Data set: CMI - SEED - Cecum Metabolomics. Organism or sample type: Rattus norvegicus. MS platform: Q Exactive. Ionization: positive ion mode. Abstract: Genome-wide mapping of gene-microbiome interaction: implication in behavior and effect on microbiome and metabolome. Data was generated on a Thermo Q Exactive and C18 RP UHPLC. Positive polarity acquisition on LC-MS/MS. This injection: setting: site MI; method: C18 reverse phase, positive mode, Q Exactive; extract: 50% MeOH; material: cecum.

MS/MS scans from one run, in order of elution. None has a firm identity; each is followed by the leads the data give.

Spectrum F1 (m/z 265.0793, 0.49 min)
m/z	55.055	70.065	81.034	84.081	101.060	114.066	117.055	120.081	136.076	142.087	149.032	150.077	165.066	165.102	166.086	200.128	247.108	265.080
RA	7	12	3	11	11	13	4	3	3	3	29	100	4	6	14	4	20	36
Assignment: Composition C10H14N2NaO5+; not identified further.

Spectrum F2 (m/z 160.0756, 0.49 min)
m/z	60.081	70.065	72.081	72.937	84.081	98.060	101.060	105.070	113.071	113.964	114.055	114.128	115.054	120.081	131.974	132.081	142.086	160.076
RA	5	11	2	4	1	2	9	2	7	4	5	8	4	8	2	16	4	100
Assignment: Ion C10H10NO+, likely [M+H]+ of C10H9NO; structure open.

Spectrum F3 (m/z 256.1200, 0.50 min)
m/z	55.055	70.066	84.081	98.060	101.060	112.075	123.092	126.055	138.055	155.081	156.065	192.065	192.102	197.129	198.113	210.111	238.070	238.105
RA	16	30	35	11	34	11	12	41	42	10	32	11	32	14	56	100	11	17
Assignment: Low-mass fragments fit 123.092 C7H11N2+, 98.060 C5H8NO+, 84.081 C5H10N+, 70.066 C4H8N+, 55.055 C4H7+. Often a marker: 84.081 (lysine or pipecolate immonium), 70.066 (proline immonium); isomers are possible. No confident formula. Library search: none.

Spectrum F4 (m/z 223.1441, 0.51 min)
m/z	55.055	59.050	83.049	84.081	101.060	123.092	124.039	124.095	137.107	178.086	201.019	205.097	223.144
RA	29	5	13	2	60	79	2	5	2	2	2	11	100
annotation	C4H7+	C3H7O+	C5H7O+	-	C5H9O2+	C7H11N2+	-	-	-	-	-	-	C12H19N2O2+ precursor
Assignment: Ion formula probably C12H19N2O2+. Estimated probability 0.84.

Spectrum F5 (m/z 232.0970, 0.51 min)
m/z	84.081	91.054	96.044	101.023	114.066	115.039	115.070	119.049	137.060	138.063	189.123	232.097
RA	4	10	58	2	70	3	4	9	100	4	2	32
annotation	-	C7H7+	C5H6NO+	-	-	-	-	C8H7O+	C8H9O2+	-	-	C13H14NO3+ precursor
Assignment: Ion formula probably C13H14NO3+. Estimated probability 0.58.
Chance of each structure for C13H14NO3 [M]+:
  Oc1ccc[n+](CCc2ccc(O)c(O)c2)c1 (in silico), p=0.18
  none of these, p=0.82

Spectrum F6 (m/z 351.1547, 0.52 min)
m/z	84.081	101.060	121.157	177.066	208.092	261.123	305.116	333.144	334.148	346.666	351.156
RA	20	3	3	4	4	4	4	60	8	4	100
annotation	C5H10N+	C5H9O2+	-	C9H9N2O2+	-	C14H17N2O3+	-	C17H21N2O5+	-	-	C17H23N2O6+ precursor
Assignment: Ion formula probably C17H23N2O6+. Estimated probability 0.64.

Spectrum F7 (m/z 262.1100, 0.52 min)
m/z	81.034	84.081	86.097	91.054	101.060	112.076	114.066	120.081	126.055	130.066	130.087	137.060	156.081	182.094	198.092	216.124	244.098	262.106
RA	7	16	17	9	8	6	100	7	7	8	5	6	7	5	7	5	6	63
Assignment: Low-mass fragments fit 156.081 C11H10N+, 130.066 C9H8N+, 126.055 C6H8NO2+, 120.081 C8H10N+, 112.076 C6H10NO+, 101.060 C5H9O2+, 91.054 C7H7+, 86.097 C5H12N+, 84.081 C5H10N+, 81.034 C5H5O+. Often a marker: 86.097 (leucine or isoleucine immonium), 84.081 (lysine or pipecolate immonium); isomers are possible. No confident formula. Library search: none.

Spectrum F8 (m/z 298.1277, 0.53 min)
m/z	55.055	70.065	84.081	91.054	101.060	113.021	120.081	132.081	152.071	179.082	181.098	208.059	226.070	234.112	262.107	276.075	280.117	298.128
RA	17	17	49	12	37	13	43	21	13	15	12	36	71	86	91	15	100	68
annotation	C4H7+	C4H8N+	C5H10N+	C7H7+	C5H9O2+	-	C8H10N+	C9H10N+	C8H10NO2+	-	-	-	-	C13H16NO3+	C14H16NO4+	-	C14H18NO5+	C14H20NO6+ precursor
Assignment: Ion formula probably C14H20NO6+. Estimated probability 0.69.

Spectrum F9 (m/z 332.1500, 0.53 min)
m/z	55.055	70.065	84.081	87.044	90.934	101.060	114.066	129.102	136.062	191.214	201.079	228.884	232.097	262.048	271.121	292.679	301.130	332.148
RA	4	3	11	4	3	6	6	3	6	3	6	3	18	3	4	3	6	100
annotation	C4H7+	C4H8N+	C5H10N+	C4H7O2+	-	C5H9O2+	-	-	-	-	C12H11NO2+•	-	C13H14NO3+	-	C16H17NO3+•	-	C17H19NO4+•	C18H22NO5+ precursor
Assignment: Composition C18H22NO5+; not identified further. This scan alone may not settle the call. Estimated probability 0.92.

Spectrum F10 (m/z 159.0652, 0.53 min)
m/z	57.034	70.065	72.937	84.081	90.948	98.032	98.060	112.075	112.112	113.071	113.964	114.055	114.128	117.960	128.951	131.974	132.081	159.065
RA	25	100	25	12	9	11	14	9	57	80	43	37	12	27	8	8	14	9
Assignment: Low-mass fragments fit 114.055 C5H8NO2+, 113.071 C5H9N2O+, 98.060 C5H8NO+, 57.034 C3H5O+. No confident formula. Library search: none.

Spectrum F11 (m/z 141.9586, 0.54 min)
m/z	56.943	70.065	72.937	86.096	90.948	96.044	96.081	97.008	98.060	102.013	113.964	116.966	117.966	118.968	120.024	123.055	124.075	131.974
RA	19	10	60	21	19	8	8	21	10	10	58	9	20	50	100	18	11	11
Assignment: Reads as inorganic or metal-containing ion. Estimated probability 0.80.

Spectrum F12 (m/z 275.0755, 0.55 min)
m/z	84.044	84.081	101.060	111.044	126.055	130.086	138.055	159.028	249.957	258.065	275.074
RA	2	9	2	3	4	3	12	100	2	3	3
annotation	-	C5H10N+	-	-	C6H8NO2+	-	C7H8NO2+	C5H4N4NaO+	-	-	C10H12N4NaO4+ precursor
Assignment: Tentatively Deoxyinosine, O=c1[nH]cnc2c1ncn2C1CC(O)C(CO)O1 or a related isomer (C10H12N4O4, [M+Na]+). Likely class: Purine nucleosides. Estimated probability 0.63.
Chance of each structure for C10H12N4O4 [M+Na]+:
  Deoxyinosine, O=c1[nH]cnc2c1ncn2C1CC(O)C(CO)O1, p=0.49
  none of these, p=0.51

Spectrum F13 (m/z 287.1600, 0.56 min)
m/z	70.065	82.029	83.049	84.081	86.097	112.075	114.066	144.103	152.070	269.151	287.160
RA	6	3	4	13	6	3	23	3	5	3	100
annotation	C4H8N+	C4H4NO+	C5H7O+	C5H10N+	C5H12N+	C6H10NO+	-	C7H14NO2+	C8H10NO2+	-	C13H23N2O5+ precursor
Assignment: Ion formula probably C13H23N2O5+. This ion alone may not settle the call. Estimated probability 0.86.

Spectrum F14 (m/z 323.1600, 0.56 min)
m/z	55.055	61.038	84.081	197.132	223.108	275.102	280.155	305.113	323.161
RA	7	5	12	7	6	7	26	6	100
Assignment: Losses from the precursor: HNCO to 280.155. Candidate ion formulas, none certain: C16H23N2O5+, score 0.79. If right, neutral C16H22N2O5, [M+H]+. Under C16H23N2O5+: peaks explained: 280.155 C15H22NO4+, 275.102 C14H15N2O4+, 223.108 C11H15N2O3+, 197.132 C15H17+, 84.081 C5H10N+, 55.055 C4H7+. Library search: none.

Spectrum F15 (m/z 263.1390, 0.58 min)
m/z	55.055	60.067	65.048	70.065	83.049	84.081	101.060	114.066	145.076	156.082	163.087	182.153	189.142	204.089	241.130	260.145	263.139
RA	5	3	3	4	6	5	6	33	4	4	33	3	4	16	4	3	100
annotation	C4H7+	-	-	C4H8N+	C5H7O+	C5H10N+	C5H9O2+	-	C9H9N2+	C11H10N+	C9H11N2O+	-	-	C11H12N2O2+•	-	-	C14H19N2O3+ precursor
Assignment: Composition C14H19N2O3+; not identified further. This scan alone may not settle the call. Estimated probability 0.95.

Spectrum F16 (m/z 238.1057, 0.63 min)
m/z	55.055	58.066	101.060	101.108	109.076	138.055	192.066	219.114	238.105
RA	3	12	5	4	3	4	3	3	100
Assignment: Low-mass fragments fit 109.076 C6H9N2+, 101.108 C5H13N2+, 101.060 C5H9O2+, 58.066 C3H8N+, 55.055 C4H7+. No confident formula. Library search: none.

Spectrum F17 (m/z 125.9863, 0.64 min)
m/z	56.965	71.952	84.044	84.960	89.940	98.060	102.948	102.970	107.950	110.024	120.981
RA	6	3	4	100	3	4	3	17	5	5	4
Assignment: Likely calcium adduct ion: CaC3H4NO2+. Estimated probability 0.65.

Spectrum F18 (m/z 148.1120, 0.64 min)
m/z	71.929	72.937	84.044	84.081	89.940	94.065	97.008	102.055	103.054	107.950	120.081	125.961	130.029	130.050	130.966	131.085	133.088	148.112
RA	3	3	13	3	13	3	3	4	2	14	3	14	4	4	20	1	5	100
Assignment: Ion formula probably C10H14N+. This ion alone may not settle the call.

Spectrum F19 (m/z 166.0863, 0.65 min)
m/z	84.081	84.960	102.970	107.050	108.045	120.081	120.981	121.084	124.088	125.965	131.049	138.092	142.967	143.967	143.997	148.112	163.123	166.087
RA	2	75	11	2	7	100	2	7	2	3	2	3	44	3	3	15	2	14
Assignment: [M+H]+ of C9H11NO2, probably Phenylalanine, NC(Cc1ccccc1)C(=O)O. Some main peaks are unassigned, so the spectrum may be mixed.

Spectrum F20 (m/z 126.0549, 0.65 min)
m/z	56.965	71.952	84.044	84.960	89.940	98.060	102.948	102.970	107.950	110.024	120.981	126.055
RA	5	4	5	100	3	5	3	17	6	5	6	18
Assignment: Composition C6H8NO2+; not identified further. Some main peaks are unassigned, so the spectrum may be mixed.

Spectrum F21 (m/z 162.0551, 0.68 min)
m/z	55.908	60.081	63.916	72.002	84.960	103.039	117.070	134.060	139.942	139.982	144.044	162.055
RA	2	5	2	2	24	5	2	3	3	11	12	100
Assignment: Composition C9H8NO2+; not identified further.

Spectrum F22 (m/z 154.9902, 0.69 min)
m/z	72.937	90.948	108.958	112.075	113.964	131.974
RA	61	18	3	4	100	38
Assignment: Reads as inorganic or metal-containing ion. Estimated probability 0.80.

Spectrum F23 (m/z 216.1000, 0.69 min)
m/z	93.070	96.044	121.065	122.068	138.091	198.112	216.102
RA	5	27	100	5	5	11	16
annotation	C7H9+	C5H6NO+	C8H9O+	-	-	-	C13H14NO2+ precursor
Assignment: Ion C13H14NO2+, likely [M+H]+ of C13H13NO2; structure open. Estimated probability 0.86.

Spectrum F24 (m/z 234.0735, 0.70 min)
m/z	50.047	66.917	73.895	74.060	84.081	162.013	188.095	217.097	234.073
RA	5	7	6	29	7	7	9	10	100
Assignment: Ion formula probably C10H13NNaO4+. This ion alone may not settle the call.

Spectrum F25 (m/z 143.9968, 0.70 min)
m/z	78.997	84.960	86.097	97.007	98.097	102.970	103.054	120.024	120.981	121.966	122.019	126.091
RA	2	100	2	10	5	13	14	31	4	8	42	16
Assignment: Reads as inorganic or metal-containing ion. This scan alone may not settle the call. Estimated probability 0.78.
